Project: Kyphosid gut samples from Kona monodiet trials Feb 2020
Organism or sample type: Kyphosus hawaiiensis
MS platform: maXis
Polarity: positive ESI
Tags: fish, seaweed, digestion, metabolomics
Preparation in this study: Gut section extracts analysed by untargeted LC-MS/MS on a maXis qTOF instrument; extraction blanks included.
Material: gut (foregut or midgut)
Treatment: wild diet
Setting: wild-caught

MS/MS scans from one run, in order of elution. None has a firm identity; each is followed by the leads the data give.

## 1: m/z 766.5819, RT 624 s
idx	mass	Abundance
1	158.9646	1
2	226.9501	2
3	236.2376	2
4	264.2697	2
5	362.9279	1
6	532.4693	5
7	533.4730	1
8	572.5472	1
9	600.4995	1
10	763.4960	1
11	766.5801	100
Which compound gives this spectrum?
A weak lead: HexCer 36:1;O3, C42H81NO9, [M+Na]+.

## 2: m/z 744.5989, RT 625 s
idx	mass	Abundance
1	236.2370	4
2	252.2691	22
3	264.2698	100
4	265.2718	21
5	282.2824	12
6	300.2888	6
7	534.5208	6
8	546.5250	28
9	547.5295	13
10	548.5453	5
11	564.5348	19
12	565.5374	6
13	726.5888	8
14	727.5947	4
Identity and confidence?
Composition C42H82NO9+; not identified further.

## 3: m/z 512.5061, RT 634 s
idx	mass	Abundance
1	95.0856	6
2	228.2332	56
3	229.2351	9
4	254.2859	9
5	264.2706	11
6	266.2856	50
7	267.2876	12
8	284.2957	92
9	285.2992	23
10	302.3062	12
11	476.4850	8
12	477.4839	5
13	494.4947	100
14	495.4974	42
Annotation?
Ion formula probably C32H66NO3+. A better scan would help confirm this.

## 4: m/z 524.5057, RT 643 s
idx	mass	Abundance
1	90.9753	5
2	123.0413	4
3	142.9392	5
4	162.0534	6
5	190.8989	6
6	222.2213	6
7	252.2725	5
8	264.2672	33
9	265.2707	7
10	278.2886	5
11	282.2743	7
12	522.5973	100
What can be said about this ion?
Ion formula probably C33H66NO3+. A better scan would help confirm this. Some main peaks are unassigned, so the spectrum may be mixed.

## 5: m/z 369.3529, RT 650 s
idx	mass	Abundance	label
1	81.0692	17	C6H9+
2	95.0847	29	C7H11+
3	105.0689	23	C8H9+
4	107.0849	20	C8H11+
5	109.1007	31	C8H13+
6	119.0848	25	C9H11+
7	121.1011	18	C9H13+
8	133.1012	25	C10H13+
9	135.1176	38	C10H15+
10	147.1168	100	C11H15+
11	149.1320	16	C11H17+
12	161.1330	59	C12H17+
13	175.1483	27	C13H19+
14	369.3512	33	C27H45+ (precursor)
Best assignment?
Tentatively Cholesterol, CC(C)CCCC(C)C1CCC2C3CC=C4CC(O)CCC4(C)C3CCC12C (C27H46O, [M+H-H2O]+). Likely class: Steroids and steroid derivatives. Confidence 0.59.
Chance of each structure for C27H46O [M+H-H2O]+: Cholesterol, CC(C)CCCC(C)C1CCC2C3CC=C4CC(O)CCC4(C)C3CCC12C (59%) | other (41%)

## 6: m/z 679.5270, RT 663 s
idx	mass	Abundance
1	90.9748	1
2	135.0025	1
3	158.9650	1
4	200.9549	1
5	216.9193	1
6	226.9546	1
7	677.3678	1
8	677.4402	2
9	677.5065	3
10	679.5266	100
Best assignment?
Reads as inorganic or metal-containing ion. Confidence 0.65.

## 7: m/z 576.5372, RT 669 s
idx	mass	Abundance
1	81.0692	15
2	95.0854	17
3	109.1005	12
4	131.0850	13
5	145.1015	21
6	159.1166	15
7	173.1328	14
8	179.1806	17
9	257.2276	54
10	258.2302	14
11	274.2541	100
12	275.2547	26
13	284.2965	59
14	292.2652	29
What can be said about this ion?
Ion formula probably C37H70NO3+. A better scan would help confirm this.

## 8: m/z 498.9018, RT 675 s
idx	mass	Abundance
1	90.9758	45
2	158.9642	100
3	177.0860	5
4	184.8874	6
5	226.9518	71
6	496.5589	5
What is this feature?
Probably not a sample metabolite as such: salt cluster ion, C7H3O10F6Na6+. Confidence 0.96.

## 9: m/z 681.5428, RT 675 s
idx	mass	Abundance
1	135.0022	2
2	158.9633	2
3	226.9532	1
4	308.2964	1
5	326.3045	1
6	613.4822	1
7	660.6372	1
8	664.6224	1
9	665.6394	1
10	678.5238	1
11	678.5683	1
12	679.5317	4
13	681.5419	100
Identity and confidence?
Reads as inorganic or metal-containing ion. Confidence 0.65.

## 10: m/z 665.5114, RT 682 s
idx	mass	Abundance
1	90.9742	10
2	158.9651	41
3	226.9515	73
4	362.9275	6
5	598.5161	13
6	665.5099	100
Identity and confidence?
Reads as inorganic or metal-containing ion. Confidence 0.80.

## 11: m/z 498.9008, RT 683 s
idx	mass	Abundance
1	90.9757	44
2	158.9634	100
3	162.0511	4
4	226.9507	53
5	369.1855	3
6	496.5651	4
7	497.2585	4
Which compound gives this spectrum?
Probably not a sample metabolite as such: salt cluster ion, C7H3O10F6Na6+. Confidence 0.96.

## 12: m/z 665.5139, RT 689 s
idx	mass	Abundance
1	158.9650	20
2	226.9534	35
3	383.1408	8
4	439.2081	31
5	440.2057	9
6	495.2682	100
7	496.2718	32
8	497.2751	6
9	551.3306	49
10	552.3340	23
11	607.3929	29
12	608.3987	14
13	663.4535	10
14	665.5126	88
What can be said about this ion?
Reads as inorganic or metal-containing ion. A better scan would help confirm this. Confidence 0.78.

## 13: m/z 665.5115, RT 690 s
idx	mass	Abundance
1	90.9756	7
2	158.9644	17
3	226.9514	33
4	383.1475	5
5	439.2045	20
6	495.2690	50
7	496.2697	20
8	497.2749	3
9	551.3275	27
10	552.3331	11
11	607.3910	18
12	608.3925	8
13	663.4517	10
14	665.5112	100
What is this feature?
Reads as inorganic or metal-containing ion. A better scan would help confirm this. Confidence 0.78.

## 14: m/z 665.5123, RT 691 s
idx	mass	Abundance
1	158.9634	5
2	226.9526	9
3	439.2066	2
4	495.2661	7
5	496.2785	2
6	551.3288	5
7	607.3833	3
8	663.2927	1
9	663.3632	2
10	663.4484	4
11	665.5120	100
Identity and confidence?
Reads as inorganic or metal-containing ion. A better scan would help confirm this. Confidence 0.78.

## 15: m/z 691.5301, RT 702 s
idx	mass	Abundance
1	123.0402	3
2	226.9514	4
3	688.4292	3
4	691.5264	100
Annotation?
Reads as inorganic or metal-containing ion. A better scan would help confirm this. Confidence 0.77.
